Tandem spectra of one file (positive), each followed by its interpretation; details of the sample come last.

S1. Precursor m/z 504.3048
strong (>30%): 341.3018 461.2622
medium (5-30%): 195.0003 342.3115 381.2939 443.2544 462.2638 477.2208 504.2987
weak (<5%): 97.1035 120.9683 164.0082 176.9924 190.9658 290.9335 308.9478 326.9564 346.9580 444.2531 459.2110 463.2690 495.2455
Likely the lipid LPE 18:0 (C23H48NO7P, [M+Na]+). This scan alone may not settle the call. Retention time: 7.4 min.

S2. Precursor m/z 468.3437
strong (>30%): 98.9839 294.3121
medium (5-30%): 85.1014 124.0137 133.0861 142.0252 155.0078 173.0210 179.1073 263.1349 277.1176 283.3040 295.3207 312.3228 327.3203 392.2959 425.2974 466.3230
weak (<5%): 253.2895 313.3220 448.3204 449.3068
Ion formula probably C23H51NO6P+. This scan alone may not settle the call. Retention time: 7.6 min.

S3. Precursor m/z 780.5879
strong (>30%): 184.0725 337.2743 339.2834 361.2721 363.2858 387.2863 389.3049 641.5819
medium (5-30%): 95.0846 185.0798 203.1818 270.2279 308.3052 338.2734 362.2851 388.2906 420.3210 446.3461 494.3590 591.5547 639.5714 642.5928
Peaks explained: 639.5714 C43H75O3+, 494.3590 C25H53NO6P+, 389.3049 C25H41O3+, 361.2721 C23H37O3+, 185.0798 C9H13O4+, 95.0846 C7H11+. Ion formula probably C45H83NO7P+. Likely class: Glycerophospholipids. Retention time: 7.5 min.

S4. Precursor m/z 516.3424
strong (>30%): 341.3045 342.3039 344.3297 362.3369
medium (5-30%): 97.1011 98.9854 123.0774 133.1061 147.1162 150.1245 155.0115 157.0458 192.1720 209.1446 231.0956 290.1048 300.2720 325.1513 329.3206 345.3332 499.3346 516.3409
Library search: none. No confident formula. Low-mass fragments fit 147.1162 C11H15+, 97.1011 C7H13+. Retention time: 7.5 min.

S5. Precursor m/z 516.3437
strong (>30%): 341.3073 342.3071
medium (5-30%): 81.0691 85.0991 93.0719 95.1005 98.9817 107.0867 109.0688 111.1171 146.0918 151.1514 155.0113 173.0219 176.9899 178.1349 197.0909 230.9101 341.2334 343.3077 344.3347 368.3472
Ion formula probably C27H51NO6P+. Another ion of the same compound would help confirm this. Retention time: 7.6 min.

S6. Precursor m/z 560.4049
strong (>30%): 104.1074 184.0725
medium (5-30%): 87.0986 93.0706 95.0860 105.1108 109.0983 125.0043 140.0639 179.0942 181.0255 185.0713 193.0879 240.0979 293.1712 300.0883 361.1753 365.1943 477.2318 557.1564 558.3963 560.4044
Main product ions: 240.0979 C8H19NO5P+, 104.1074 C5H14NO+, 95.0860 C7H11+. Likely the lipid LPC O-22:3 (C30H58NO6P, [M+H]+). Retention time: 7.5 min.

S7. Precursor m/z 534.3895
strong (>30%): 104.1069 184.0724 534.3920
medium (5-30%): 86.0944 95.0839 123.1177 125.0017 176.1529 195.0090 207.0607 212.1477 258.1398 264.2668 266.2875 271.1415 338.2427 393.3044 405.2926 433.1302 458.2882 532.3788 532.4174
Ion formula probably C28H57NO6P+. Likely class: Glycerophospholipids. Retention time: 7.4 min.

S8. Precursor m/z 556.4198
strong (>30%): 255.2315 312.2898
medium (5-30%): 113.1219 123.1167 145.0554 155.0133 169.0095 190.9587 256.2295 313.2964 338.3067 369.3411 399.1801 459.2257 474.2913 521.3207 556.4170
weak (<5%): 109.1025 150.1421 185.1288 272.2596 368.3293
Likely formula C31H57NO7 ([M+H]+, ion C31H58NO7+). This scan alone may not settle the call. Retention time: 7.4 min.
Possible structures for C31H57NO7 [M+H]+ (probability): 0.13 CCCCCCCCCCCCCC(=O)OCCN1C(C)(C)CC(OC(=O)CCC(=O)OCCO)CC1(C)C (in silico); 0.87 not listed

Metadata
Organism or sample type: Homo sapiens
Acquired on: maXis
This injection: extract: ethyl acetate and methanol; method: Bruker maXis Impact II, C18 reversed-phase LC-MS/MS; material: sputum; clinical group: cystic fibrosis
Dataset: Longitudinal CF Sputum Samples
